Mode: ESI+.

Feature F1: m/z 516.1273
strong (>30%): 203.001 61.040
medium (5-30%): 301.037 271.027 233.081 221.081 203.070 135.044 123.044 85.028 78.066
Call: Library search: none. Candidate ion formulas, none certain: C20H26N3O11S+ 0.11. Low-mass fragments fit 123.044 C7H7O2+, 85.028 C4H5O2+. It comes off at 4.3 min.

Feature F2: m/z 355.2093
strong (>30%): 85.028 [C4H5O2+]
medium (5-30%): 295.154 [C16H23O5+ loss of C3H8O] 193.122 [C12H17O2+ loss of C7H14O4] 193.086 [C11H13O3+ loss of C8H18O3] 191.143 [C13H19O+ loss of C6H12O5] 179.071 [C10H11O3+ loss of C9H20O3] 173.133 [C13H17+ loss of C6H14O6] 135.080 [C9H11O+] 133.102 [C10H13+] 109.101 [C8H13+] 105.070 [C8H9+] 95.086 [C7H11+] 81.070 [C6H9+] 69.070 [C5H9+] 61.040 60.081
weak (<5%): 162.112 86.032 69.034 [C4H5O+]
Call: Best ion formula, uncertain: C19H31O6+. This scan alone may not settle the call. It comes off at 4.9 min.

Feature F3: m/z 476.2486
strong (>30%): 247.169 [C16H23O2+] 223.169 [C14H23O2+] 205.159 [C14H21O+] 187.148 [C14H19+] 163.148 [C12H19+] 155.070 [C8H11O3+] 135.117 [C10H15+] 107.086 [C8H11+] 95.085 [C7H11+] 93.070 [C7H9+] 81.070 [C6H9+]
medium (5-30%): 229.159 [C16H21O+] 149.132 [C11H17+] 147.117 [C11H15+] 145.101 [C11H13+] 137.060 [C8H9O2+] 133.101 [C10H13+] 131.086 [C10H11+] 121.101 [C9H13+] 109.101 [C8H13+] 87.044 [C4H7O2+] 79.054 [C6H7+]
Call: Best ion formula, uncertain: C20H39NNaO10+. This ion alone may not settle the call. It comes off at 4.2 min.

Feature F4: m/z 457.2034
strong (>30%): 281.172 [C14H26NaO4+ loss of C6H8O6]
medium (5-30%): 457.202 [C20H34NaO10+ precursor] 282.176 203.001 161.060 [C10H9O2+] 135.044 [C8H7O2+] 123.044 [C7H7O2+]
weak (<5%): 405.066 187.076 [C12H11O2+] 173.059 [C11H9O2+]
Call: Best ion formula, uncertain: C20H34NaO10+. This ion alone may not settle the call. It comes off at 4.0 min.

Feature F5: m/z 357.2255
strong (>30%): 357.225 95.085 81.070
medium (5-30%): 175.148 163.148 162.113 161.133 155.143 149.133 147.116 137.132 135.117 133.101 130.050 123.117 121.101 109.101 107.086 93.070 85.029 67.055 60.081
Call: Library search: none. No formula scored well. Low-mass fragments fit 163.148 C12H19+, 162.113 C7H16NO3+, 161.133 C12H17+, 155.143 C10H19O+, 149.133 C11H17+, 147.116 C11H15+, 137.132 C10H17+, 135.117 C10H15+, 133.101 C10H13+, 130.050 C5H8NO3+, 123.117 C9H15+, 121.101 C9H13+, 109.101 C8H13+, 107.086 C8H11+, 95.085 C7H11+, 93.070 C7H9+, 85.029 C4H5O2+, 81.070 C6H9+, 67.055 C5H7+, 60.081 C3H10N+. It comes off at 4.7 min.

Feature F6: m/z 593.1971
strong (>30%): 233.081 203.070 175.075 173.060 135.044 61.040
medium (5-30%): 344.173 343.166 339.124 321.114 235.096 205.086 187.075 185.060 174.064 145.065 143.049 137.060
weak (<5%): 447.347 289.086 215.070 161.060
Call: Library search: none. Candidate ion formulas, none certain: C27H33N2O13+ 0.56. Under C27H33N2O13+: fragments: 343.166 C19H23N2O4+, 339.124 C20H19O5+, 321.114 C8H21N2O11+, 289.086 C19H13O3+, 235.096 C13H15O4+, 233.081 C13H13O4+, 215.070 C13H11O3+, 205.086 C12H13O3+, 203.070 C12H11O3+, 187.075 C12H11O2+, 185.060 C12H9O2+, 175.075 C11H11O2+, 173.060 C11H9O2+, 161.060 C10H9O2+, 145.065 C10H9O+, 143.049 C10H7O+, 137.060 C8H9O2+, 135.044 C8H7O2+. It comes off at 3.9 min.

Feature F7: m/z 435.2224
strong (>30%): 223.169 [C14H23O2+] 205.159 [C14H21O+] 187.148 [C14H19+] 177.164 [C13H21+] 135.117 [C10H15+] 121.101 [C9H13+] 107.085 [C8H11+] 95.085 [C7H11+] 93.070 [C7H9+] 81.070 [C6H9+]
medium (5-30%): 259.167 259.129 241.179 [C14H25O3+ loss of C6H10O7] 207.138 [C13H19O2+] 163.148 [C12H19+] 161.132 [C12H17+] 129.054 [C6H9O3+] 109.101 [C8H13+] 101.060 [C5H9O2+] 87.044 [C4H7O2+] 69.070 [C5H9+] 67.055 [C5H7+]
Call: Best ion formula, uncertain: C20H35O10+. This ion alone may not settle the call. It comes off at 4.0 min.

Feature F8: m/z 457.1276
strong (>30%): 281.172 203.001 [C7H7O5S+] 161.060 [C10H9O2+] 123.044 [C7H7O2+]
medium (5-30%): 405.063 375.053 [C18H15O7S+ loss of CH10N2O2] 301.038 [C12H13O7S+ loss of C7H12N2O2] 221.081 [C12H13O4+] 203.070 [C12H11O3+] 191.070 [C11H11O3+] 187.075 [C12H11O2+] 185.060 175.075 [C11H11O2+] 173.060 [C11H9O2+] 157.065 [C11H9O+] 135.044 [C8H7O2+]
Call: Best ion formula, uncertain: C19H25N2O9S+. This ion alone may not settle the call. It comes off at 4.0 min.

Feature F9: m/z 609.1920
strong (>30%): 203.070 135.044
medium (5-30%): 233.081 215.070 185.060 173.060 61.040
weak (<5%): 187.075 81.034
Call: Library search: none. Candidate ion formulas, none certain: C27H33N2O14+ 0.63. Under C27H33N2O14+: fragments: 233.081 C13H13O4+, 215.070 C13H11O3+, 203.070 C12H11O3+, 187.075 C12H11O2+, 185.060 C12H9O2+, 173.060 C11H9O2+, 135.044 C8H7O2+, 81.034 C5H5O+. It comes off at 4.1 min.

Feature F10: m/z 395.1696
strong (>30%): 237.148 [C14H21O3+ loss of C6H6O5] 219.138 [C14H19O2+ loss of C6H8O6] 179.143 [C12H19O+] 85.028 [C4H5O2+]
medium (5-30%): 353.160 [C18H25O7+ loss of C2H2O] 261.148 [C16H21O3+ loss of C4H6O5] 195.138 [C12H19O2+] 193.159 [C13H21O+] 191.143 [C13H19O+] 177.128 [C12H17O+] 165.091 [C10H13O2+] 135.080 [C9H11O+] 131.034 [C5H7O4+] 123.117 [C9H15+] 81.070 [C6H9+]
weak (<5%): 335.148 [C18H23O6+ loss of C2H4O2] 238.151 141.018 [C6H5O4+] 123.080 [C8H11O+] 113.023 [C5H5O3+] 95.086 [C7H11+]
Call: Best ion formula, uncertain: C20H27O8+. Likely class: Organooxygen compounds. It comes off at 4.3 min.

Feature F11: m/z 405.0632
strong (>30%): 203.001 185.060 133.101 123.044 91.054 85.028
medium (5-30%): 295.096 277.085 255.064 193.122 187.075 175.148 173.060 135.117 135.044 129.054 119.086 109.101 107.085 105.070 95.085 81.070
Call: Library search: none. Candidate ion formulas, none certain: C19H17O8S+ 0.89. Under C19H17O8S+: peaks explained: 295.096 C18H15O4+, 277.085 C18H13O3+, 255.064 C15H11O4+, 203.001 C7H7O5S+, 187.075 C12H11O2+, 185.060 C12H9O2+, 173.060 C11H9O2+, 135.044 C8H7O2+, 129.054 C6H9O3+, 123.044 C7H7O2+, 119.086 C9H11+, 107.085 C8H11+, 105.070 C8H9+, 95.085 C7H11+, 91.054 C7H7+, 85.028 C4H5O2+, 81.070 C6H9+. It comes off at 4.0 min.

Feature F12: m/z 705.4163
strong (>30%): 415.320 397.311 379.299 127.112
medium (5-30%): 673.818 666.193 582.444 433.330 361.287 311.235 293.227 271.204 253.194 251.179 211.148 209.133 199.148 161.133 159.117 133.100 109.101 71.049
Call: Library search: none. Candidate ion formulas, none certain: C37H62NaO11+ 0.16. Low-mass fragments fit 161.133 C12H17+, 159.117 C12H15+, 133.100 C10H13+, 127.112 C8H15O+, 109.101 C8H13+, 71.049 C4H7O+. It comes off at 3.9 min.

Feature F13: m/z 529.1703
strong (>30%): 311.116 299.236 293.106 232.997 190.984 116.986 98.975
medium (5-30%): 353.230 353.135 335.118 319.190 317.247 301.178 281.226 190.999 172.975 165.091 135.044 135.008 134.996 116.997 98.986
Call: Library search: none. No formula scored well. It comes off at 4.3 min.

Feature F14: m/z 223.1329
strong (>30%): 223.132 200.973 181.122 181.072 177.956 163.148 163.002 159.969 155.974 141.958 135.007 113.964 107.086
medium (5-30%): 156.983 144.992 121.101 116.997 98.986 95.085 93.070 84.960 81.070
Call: Composition C13H19O3+; not identified further. Some main peaks are unassigned, so the spectrum may be mixed. It comes off at 4.7 min.

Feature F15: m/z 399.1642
strong (>30%): 223.133 [C13H19O3+ loss of C6H8O6] 181.086 [C10H13O3+] 167.070 [C9H11O3+] 163.112 [C11H15O+] 121.065 [C8H9O+]
medium (5-30%): 223.167 223.100 205.159 [C14H21O+ loss of C5H6O8] 205.122 [C13H17O2+ loss of C6H10O7] 177.128 [C12H17O+] 149.133 [C11H17+] 141.018 [C6H5O4+] 131.070 [C6H11O3+] 121.101 [C9H13+] 113.023 [C5H5O3+] 109.101 [C8H13+] 107.085 [C8H11+] 95.085 [C7H11+] 93.070 [C7H9+] 85.028 [C4H5O2+] 81.070 [C6H9+] 59.050 [C3H7O+]
Call: Best ion formula, uncertain: C19H27O9+. It comes off at 3.9 min.

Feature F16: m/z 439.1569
strong (>30%): 439.151 263.161 [C14H24NaO3+ loss of C5H4O7] 263.125 [C13H20NaO4+ loss of C6H8O6] 245.152 [C14H22NaO2+ loss of C5H6O8] 217.032 [C6H10NaO7+] 205.122 [C13H17O2+] 203.001 199.021 [C6H8NaO6+] 149.096 [C10H13O+] 135.044 [C8H7O2+] 123.044 [C7H7O2+]
medium (5-30%): 421.145 [C19H26NaO9+ loss of H2O] 262.148 245.115 [C13H18NaO3+ loss of C6H10O7] 187.075 [C12H11O2+] 181.010 [C6H6NaO5+] 173.060 [C11H9O2+] 161.060 [C10H9O2+] 157.064 [C11H9O+] 119.010 [C5H4NaO2+] 107.086 [C8H11+] 81.070 [C6H9+]
Call: Best ion formula, uncertain: C19H28NaO10+. It comes off at 4.1 min.

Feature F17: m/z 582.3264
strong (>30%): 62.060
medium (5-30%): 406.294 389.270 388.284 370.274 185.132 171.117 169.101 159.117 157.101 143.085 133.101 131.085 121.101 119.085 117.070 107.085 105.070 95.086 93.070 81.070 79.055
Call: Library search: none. Candidate ion formulas, none certain: C30H48NO10+ 0.78. Under C30H48NO10+: assigned ions: 406.294 C24H40NO4+, 388.284 C24H38NO3+, 370.274 C24H36NO2+, 185.132 C14H17+, 171.117 C13H15+, 169.101 C13H13+, 159.117 C12H15+, 157.101 C12H13+, 143.085 C11H11+, 133.101 C10H13+, 131.085 C10H11+, 121.101 C9H13+, 119.085 C9H11+, 117.070 C9H9+, 107.085 C8H11+, 105.070 C8H9+, 95.086 C7H11+, 93.070 C7H9+, 81.070 C6H9+, 79.055 C6H7+. Precursor loses C6H8O6 to 406.294. It comes off at 4.5 min.

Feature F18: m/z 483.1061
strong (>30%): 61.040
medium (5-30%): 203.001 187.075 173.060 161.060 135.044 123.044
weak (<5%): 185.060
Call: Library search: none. Candidate ion formulas, none certain: C20H23N2O10S+ 0.60. Under C20H23N2O10S+: fragments: 203.001 C7H7O5S+, 187.075 C12H11O2+, 173.060 C11H9O2+, 161.060 C10H9O2+, 135.044 C8H7O2+, 123.044 C7H7O2+. It comes off at 4.0 min.

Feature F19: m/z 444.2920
strong (>30%): 426.285 [C23H40NO6+ loss of H2O] 367.213 253.107 233.153 [C15H21O2+] 223.169 [C14H23O2+] 159.117 [C12H15+] 155.107 [C9H15O2+] 151.076 [C9H11O2+] 144.102 [C7H14NO2+] 121.101 [C9H13+] 109.101 [C8H13+] 109.065 [C7H9O+] 107.085 [C8H11+] 105.070 [C8H9+] 99.080 [C6H11O+] 95.086 [C7H11+] 85.028 [C4H5O2+] 81.070 [C6H9+] 79.054 [C6H7+] 71.086 [C5H11+] 60.081 [C3H10N+] 57.034 [C3H5O+]
Call: Likely formula C23H41NO7 ([M+H]+, ion C23H42NO7+). Likely class: Fatty Acyls. It comes off at 3.9 min.

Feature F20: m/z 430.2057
strong (>30%): 237.148 [C14H21O3+ loss of C6H11NO6] 219.138 [C14H19O2+] 179.143 [C12H19O+] 162.112 [C7H16NO3+] 119.085 [C9H11+]
medium (5-30%): 413.181 [C20H29O9+ loss of NH3] 395.170 [C20H27O8+ loss of H2O + NH3] 372.147 367.271 238.006 235.133 [C14H19O3+ loss of C6H13NO6] 195.138 [C12H19O2+] 193.122 [C12H17O2+] 177.127 [C12H17O+] 160.028 142.018 135.080 [C9H11O+] 121.101 [C9H13+] 114.066 107.085 [C8H11+] 85.028 [C4H5O2+] 81.070 [C6H9+]
Call: Best ion formula, uncertain: C20H32NO9+. This ion alone may not settle the call. It comes off at 4.3 min.

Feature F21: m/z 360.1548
strong (>30%): 318.133 [C17H20NO5+ loss of CH2N2] 300.122 [C17H18NO4+ loss of CH4N2O] 276.111 [C14H16N2O4+•] 258.101 [C14H14N2O3+•] 85.028 [C4H5O2+]
medium (5-30%): 283.190 250.131 232.122 214.112 188.096 167.107 [C10H15O2+ loss of C8H7N3O3] 134.012 121.101 [C9H13+] 116.002 97.991 95.086 [C7H11+] 81.070 [C6H9+] 60.081 [C3H10N+]
weak (<5%): 294.122 [C17H16N3O2+ loss of CH6O3] 212.096 170.085 93.070 [C7H9+]
Call: Best ion formula, uncertain: C18H22N3O5+. It comes off at 3.8 min.

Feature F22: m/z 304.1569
strong (>30%): 130.050 84.044
medium (5-30%): 180.102 164.038 157.105 123.117 122.027 88.039 81.070 71.049 67.055
weak (<5%): 199.115 56.050
Call: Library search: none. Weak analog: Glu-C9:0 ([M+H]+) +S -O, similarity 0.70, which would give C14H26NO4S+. Candidate ion formulas, none certain: C14H26NO4S+ 0.83. The first would be C14H25NO4S as [M+H]+. Under C14H26NO4S+: fragment formulas: 199.115 C11H19OS+, 180.102 C10H14NO2+, 164.038 C5H10NO3S+, 157.105 C9H17S+, 130.050 C5H8NO3+, 123.117 C9H15+, 122.027 C3H8NO2S+, 88.039 C3H6NO2+, 84.044 C4H6NO+, 81.070 C6H9+, 71.049 C4H7O+, 67.055 C5H7+, 56.050 C3H6N+. It comes off at 3.9 min.

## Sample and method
Organism: Homo sapiens
MS platform: Q Exactive
Run details: material: urine; method: C18 RP-UHPLC, positive mode, Q Exactive
Title: IIN - Seed Urine Data
Accession: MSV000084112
